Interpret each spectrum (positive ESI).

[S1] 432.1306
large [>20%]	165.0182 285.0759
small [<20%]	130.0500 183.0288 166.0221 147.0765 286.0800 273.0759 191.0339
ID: By mass alone: 147.0765 C5H11N2O3+, 130.0500 C5H8NO3+. Eluted at 3.7 min.

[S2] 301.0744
large [>20%]	153.0177 [C7H5O4+ loss of C6H12O2S] 229.0499 [C13H9O4+ loss of H8O2S] 257.0445 115.0543 [C9H7+ loss of C4H10O6S] 165.0168 137.0228 [C7H5O3+ loss of C6H12O3S] 137.0407 127.0201 211.0457 201.0532 137.0047 [C7H5OS+ loss of C6H12O5] 111.0080 [C5H3O3+ loss of C8H14O3S] 285.0394 247.0611 [C13H11O5+ loss of H6OS] 168.9952 [C7H5O3S+ loss of C6H12O3] 179.0329 160.0728 274.0417
small [<20%]	117.0685 163.0773 91.0559 113.0051 [C5H5OS+ loss of C8H12O5]
ID: Ion formula probably C13H17O6S+. Confidence 0.64. Eluted at 3.7 min.

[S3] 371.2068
large [>20%]	165.1279 [C11H17O+] 209.1539 [C13H21O2+ loss of C6H10O5] 137.0964 [C9H13O+] 133.1010 [C10H13+] 151.1112 [C10H15O+] 191.1427 [C13H19O+ loss of C6H12O6] 149.1329 [C11H17+] 135.0801 [C9H11O+] 107.0860 [C8H11+]
small [<20%]	121.1007 [C9H13+] 173.1334 [C13H17+ loss of C6H14O7] 149.0980 97.0285 [C5H5O2+] 145.0499 [C6H9O4+] 166.1278 210.1570 85.0290 [C4H5O2+] 134.1042 123.0802 [C8H11O+] 163.1495 147.1180 127.0386 [C6H7O3+]
ID: Likely formula C19H30O7 ([M+H]+, ion C19H31O7+). Confidence 0.88. Eluted at 3.9 min.

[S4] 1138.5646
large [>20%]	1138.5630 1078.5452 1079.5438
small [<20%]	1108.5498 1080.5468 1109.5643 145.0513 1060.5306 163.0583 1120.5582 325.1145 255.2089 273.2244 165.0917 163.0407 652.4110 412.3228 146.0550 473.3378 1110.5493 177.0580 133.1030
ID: Neutral losses: C2H4O2 to 1078.5452. By mass alone: 165.0917 C10H13O2+. Eluted at 4.2 min.

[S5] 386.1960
large [>20%]	179.0336 [C9H7O4+] 299.0893
small [<20%]	180.0350 273.2161
ID: Ion formula probably C22H28NO5+. Confidence 0.81. Eluted at 4.8 min.

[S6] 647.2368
large [>20%]	647.2377 [C36H36N2NaO8+ (precursor)] 337.1186 [C19H17N2O4+] 490.1966 [C27H31NaO7+•] 613.2659 204.0648 [C11H10NO3+] 522.2239 [C31H33NNaO5+ loss of C5H3NO3] 450.2041 [C28H29NNaO3+ loss of C8H7NO5] 523.2272 491.2059 325.1181 [C18H17N2O4+] 492.2105 448.1848 460.1922 [C31H26NO3+ loss of C5H10NNaO5]
small [<20%]	166.0856 [C9H12NO2+] 614.2676 297.1234 [C17H17N2O3+] 449.1949 478.1939 [C35H26O2+•] 338.1230 327.1352 451.2057 285.1251 [C19H18NaO+]
ID: [M+Na]+ of C36H36N2O8; probably Grossamide or its isomer, COc1cc(C2Oc3c(OC)cc(C=CC(=O)NCCc4ccc(O)cc4)cc3C2C(=O)NCCc2ccc(O)cc2)ccc1O or a near isomer. Another ion of the same compound would help confirm this. Confidence 0.73. Eluted at 5.1 min.

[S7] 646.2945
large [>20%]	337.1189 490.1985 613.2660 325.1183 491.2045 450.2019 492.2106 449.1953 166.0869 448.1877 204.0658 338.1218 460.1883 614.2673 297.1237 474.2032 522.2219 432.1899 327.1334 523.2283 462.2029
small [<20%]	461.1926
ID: By mass alone: 166.0869 C9H12NO2+. Eluted at 5.2 min.

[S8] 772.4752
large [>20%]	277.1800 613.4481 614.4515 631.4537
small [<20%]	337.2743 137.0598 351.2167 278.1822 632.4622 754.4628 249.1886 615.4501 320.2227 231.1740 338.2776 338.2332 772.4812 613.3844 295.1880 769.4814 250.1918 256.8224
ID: Neutral losses: H2O to 754.4628, C2H8NO4P to 631.4537. Eluted at 8.1 min.

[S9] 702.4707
large [>20%]	184.0733 [C5H15NO4P+]
small [<20%]	519.2649 702.4721 [C37H69NO9P+ (precursor)] 125.0006 [C2H6O4P+] 185.0781 520.2684
ID: Probably PS O-31:3, C37H68NO9P, as [M+H]+. Confidence 0.71. Eluted at 8.2 min.

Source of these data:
Source given for the study: food metagenome
Mass spectrometer: maXis
Sample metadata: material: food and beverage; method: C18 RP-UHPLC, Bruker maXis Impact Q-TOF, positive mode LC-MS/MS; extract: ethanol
Dataset: Global Foodomics dataset 3500
